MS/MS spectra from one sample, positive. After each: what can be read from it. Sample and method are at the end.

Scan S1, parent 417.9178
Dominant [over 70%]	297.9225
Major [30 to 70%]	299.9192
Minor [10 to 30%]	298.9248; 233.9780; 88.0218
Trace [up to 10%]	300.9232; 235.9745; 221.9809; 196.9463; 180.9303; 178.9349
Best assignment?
Reads as inorganic or metal-containing ion. It comes off at 4.4 min.

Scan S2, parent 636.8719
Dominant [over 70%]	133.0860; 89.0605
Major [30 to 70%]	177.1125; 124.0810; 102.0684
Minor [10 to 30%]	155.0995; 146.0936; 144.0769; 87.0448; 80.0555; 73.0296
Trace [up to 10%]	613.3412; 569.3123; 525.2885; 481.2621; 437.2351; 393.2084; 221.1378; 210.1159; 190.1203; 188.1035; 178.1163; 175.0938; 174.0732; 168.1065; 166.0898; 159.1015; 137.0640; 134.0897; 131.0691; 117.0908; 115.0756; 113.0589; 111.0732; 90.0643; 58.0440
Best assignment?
Low-mass fragments fit 117.0908 C6H13O2+. No formula scored well. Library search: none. It comes off at 4.9 min.

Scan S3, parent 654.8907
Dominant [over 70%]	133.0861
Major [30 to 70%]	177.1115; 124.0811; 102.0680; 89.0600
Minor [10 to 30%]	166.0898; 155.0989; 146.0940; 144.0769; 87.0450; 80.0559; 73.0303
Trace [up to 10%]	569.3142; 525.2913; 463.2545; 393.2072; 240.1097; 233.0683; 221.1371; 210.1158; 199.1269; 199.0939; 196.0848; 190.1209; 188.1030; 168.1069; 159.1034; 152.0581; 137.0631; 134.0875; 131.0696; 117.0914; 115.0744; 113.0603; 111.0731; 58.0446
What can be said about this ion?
Low-mass fragments fit 117.0914 C6H13O2+, 89.0600 C4H9O2+. Commonly read as 89.0600 (polyethylene glycol unit), though other structures fit. No formula scored well. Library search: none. It comes off at 4.9 min.

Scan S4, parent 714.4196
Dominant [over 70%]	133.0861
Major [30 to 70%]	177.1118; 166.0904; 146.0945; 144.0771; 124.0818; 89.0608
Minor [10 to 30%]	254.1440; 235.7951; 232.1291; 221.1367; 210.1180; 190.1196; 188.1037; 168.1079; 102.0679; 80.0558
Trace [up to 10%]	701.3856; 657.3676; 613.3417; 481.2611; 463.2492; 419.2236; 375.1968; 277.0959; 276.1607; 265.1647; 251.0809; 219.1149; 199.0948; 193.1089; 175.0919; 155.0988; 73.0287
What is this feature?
Low-mass fragments fit 73.0287 C3H5O2+. No formula scored well. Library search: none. It comes off at 4.9 min.

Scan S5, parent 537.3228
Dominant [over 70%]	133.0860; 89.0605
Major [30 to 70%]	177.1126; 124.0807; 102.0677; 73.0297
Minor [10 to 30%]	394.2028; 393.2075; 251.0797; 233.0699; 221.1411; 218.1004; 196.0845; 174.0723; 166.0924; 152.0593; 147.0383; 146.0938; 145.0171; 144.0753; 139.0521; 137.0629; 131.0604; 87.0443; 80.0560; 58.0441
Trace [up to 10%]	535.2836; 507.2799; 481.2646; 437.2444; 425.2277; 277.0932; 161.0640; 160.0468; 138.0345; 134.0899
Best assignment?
Low-mass fragments fit 131.0604 C8H7N2+, 87.0443 C4H7O2+. No formula scored well. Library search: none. It comes off at 4.9 min.

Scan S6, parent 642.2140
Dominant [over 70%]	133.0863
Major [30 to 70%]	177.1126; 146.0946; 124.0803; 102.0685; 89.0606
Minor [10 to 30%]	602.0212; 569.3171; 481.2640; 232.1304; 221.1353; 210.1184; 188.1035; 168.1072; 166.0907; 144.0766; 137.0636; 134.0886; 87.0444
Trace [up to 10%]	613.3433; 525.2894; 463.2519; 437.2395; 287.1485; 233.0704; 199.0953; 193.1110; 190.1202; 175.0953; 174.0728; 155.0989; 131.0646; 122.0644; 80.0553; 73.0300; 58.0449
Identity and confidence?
Low-mass fragments fit 87.0444 C4H7O2+. No formula scored well. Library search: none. It comes off at 4.9 min.

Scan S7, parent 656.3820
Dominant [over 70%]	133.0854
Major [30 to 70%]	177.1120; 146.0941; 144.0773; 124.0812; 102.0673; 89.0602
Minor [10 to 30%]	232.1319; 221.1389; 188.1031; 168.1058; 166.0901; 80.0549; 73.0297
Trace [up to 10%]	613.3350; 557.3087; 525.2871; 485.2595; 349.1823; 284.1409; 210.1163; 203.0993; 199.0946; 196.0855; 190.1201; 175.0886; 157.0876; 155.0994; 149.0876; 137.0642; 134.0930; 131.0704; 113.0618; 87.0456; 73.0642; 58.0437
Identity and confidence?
Low-mass fragments fit 131.0704 C6H11O3+, 89.0602 C4H9O2+. Commonly read as 89.0602 (polyethylene glycol unit), though other structures fit. No formula scored well. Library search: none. It comes off at 5.0 min.

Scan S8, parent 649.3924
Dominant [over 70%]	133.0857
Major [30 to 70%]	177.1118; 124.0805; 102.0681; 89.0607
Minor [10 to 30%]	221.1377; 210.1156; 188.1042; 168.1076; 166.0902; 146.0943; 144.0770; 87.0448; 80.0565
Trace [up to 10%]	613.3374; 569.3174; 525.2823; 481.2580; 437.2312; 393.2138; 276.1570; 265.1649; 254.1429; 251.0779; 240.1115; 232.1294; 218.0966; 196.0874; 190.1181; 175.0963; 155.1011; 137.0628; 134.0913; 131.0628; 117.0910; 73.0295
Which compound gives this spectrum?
Low-mass fragments fit 117.0910 C6H13O2+. No formula scored well. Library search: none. It comes off at 5.0 min.

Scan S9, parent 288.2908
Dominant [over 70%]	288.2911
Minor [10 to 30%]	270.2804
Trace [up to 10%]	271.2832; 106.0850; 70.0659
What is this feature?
Losses from the precursor: H2O to 270.2804. The ion is C17H38NO2+. It comes off at 5.4 min.
Candidates for C17H34O2 [M+NH4]+, with the chance of each: 0.30 Methyl hexadecanoate, CCCCCCCCCCCCCCCC(=O)OC | 0.70 not listed

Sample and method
Species: Homo sapiens
Mass spectrometer: impact
Study design: Metabolomics of intestinal biopsies from people with inflammatory bowel disease (IBD), sampled at several time points. Runs include blanks, solvent tests, standard mixes and a pooled QC alongside the biopsy samples.
Clinical group: inflammatory bowel disease
Material: intestinal biopsy
